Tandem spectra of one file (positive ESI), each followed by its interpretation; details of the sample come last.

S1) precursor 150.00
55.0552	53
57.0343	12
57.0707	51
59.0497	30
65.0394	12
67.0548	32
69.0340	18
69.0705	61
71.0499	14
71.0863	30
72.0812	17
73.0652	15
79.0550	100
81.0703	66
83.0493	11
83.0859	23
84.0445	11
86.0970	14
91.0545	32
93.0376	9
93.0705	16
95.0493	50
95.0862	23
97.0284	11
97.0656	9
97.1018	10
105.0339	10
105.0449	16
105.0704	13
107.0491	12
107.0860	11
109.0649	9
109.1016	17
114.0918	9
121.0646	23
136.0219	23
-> Not annotated. RT = 0.8 min

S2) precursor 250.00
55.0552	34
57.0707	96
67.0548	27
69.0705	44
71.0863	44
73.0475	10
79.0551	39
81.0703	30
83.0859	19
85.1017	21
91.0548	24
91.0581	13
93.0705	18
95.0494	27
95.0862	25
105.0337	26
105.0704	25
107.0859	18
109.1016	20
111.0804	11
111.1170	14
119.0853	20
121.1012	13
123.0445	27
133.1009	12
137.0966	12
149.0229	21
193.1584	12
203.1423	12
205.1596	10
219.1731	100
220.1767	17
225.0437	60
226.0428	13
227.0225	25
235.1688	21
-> By mass alone: 95.0494 C6H7O+. RT = 0.8 min

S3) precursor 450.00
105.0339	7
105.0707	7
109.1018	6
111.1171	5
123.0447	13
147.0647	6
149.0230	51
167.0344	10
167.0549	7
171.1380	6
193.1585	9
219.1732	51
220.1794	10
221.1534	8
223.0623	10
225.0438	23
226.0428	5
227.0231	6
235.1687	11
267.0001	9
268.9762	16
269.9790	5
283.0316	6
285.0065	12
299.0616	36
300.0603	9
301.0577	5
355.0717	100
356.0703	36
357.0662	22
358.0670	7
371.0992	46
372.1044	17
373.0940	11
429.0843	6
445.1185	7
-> Reads as inorganic or metal-containing ion. A better scan would help confirm this. Confidence 0.78. RT = 0.8 min

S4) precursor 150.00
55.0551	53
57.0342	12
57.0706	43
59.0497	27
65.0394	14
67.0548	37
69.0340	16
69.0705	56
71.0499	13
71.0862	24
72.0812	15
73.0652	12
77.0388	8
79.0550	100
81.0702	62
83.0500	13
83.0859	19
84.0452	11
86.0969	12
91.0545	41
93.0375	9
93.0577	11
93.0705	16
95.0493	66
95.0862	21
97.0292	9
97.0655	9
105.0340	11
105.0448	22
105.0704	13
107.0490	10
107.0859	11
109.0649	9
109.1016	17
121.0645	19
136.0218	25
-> No annotation. RT = 0.9 min

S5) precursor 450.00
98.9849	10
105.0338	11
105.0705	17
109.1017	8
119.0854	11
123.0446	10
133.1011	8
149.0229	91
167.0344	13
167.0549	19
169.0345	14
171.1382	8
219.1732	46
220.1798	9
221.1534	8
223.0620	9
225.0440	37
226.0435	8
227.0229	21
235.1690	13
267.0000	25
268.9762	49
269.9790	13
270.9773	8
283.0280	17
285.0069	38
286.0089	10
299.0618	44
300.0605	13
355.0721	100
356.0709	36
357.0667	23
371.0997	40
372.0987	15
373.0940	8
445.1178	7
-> Reads as inorganic or metal-containing ion. A better scan would help confirm this. Confidence 0.78. RT = 0.8 min

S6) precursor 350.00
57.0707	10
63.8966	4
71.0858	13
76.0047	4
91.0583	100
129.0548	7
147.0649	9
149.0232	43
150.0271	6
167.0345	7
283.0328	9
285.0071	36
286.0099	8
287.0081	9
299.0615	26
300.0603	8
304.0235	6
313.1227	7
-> By mass alone: 129.0548 C6H9O3+, 71.0858 C5H11+. RT = 0.9 min

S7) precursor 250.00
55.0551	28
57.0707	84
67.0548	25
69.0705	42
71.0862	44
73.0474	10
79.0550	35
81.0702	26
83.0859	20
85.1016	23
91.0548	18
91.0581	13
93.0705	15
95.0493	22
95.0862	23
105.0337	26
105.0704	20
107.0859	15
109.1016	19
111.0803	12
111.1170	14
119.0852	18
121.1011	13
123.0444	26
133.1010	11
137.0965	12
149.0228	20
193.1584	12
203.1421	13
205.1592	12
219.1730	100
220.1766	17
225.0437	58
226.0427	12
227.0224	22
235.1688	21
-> By mass alone: 95.0493 C6H7O+. RT = 0.8 min

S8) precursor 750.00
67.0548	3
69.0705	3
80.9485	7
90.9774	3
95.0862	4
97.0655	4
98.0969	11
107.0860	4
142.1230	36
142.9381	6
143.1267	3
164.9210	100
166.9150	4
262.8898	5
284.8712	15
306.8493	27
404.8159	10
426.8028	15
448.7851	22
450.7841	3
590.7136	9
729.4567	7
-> Reads as siloxane background ion. A better scan would help confirm this. Confidence 0.93. RT = 0.9 min

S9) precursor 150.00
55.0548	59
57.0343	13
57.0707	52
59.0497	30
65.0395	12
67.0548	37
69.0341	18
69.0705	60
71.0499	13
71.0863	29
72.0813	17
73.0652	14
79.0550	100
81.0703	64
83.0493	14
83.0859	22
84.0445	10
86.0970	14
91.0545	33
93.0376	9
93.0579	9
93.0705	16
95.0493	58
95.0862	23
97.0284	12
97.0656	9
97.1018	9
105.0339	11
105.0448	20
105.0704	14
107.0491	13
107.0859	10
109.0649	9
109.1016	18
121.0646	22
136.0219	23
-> Unknown. RT = 0.8 min

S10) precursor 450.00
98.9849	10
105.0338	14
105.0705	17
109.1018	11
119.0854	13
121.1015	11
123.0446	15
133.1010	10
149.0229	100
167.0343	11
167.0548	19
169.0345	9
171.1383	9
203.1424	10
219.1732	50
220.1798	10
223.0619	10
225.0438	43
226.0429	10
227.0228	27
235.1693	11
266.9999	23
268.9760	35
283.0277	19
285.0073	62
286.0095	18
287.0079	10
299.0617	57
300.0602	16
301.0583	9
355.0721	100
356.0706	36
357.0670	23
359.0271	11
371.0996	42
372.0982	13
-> Reads as inorganic or metal-containing ion. A better scan would help confirm this. Confidence 0.78. RT = 0.8 min

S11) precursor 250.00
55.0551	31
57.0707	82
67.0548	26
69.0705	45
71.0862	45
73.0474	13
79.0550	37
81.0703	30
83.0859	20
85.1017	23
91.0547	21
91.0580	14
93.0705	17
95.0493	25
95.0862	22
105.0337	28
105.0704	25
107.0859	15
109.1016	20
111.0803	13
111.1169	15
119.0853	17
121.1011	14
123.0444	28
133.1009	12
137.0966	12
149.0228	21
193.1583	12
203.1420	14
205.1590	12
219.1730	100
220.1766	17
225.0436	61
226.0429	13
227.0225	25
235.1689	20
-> By mass alone: 95.0493 C6H7O+. RT = 0.8 min

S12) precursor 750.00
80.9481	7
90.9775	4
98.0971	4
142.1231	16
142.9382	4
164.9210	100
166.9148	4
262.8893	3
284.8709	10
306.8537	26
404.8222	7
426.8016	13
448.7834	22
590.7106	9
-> Reads as siloxane background ion. A better scan would help confirm this. Confidence 0.93. RT = 0.9 min

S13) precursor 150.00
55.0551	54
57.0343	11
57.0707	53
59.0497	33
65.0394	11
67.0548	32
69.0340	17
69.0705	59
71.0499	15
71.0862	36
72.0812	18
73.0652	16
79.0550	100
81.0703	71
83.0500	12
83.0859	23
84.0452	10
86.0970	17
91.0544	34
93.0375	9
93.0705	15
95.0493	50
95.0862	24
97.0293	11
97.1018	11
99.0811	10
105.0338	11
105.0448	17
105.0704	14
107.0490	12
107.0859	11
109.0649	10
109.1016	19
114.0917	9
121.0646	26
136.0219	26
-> Not annotated. RT = 0.8 min

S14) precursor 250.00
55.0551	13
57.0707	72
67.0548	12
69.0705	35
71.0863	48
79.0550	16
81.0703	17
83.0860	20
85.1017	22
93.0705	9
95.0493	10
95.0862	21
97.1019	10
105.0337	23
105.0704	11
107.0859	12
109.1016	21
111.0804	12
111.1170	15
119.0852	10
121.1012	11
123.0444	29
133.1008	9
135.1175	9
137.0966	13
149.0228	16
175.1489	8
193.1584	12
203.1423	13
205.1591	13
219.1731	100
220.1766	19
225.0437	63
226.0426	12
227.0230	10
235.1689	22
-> By mass alone: 95.0493 C6H7O+. RT = 0.9 min

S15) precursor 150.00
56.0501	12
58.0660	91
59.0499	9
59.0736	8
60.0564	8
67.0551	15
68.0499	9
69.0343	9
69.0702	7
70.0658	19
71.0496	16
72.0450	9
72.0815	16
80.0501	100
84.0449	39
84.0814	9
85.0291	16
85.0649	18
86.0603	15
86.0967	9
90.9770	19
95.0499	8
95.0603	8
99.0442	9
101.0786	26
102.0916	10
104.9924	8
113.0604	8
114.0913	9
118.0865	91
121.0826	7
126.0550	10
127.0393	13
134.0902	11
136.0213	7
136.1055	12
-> Unassigned. RT = 0.9 min

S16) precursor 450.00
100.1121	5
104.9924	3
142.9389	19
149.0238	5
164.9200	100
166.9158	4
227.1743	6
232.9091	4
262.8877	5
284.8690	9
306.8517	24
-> Reads as inorganic or metal-containing ion. Confidence 0.80. RT = 0.9 min

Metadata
Organism listed for the study: Water
Study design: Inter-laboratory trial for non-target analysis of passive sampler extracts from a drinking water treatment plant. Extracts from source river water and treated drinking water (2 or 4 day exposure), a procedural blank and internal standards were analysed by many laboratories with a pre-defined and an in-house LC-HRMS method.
Material: drinking water passive sampler extract
Method: in-house method, reversed-phase LC-HRMS
Keywords: Network
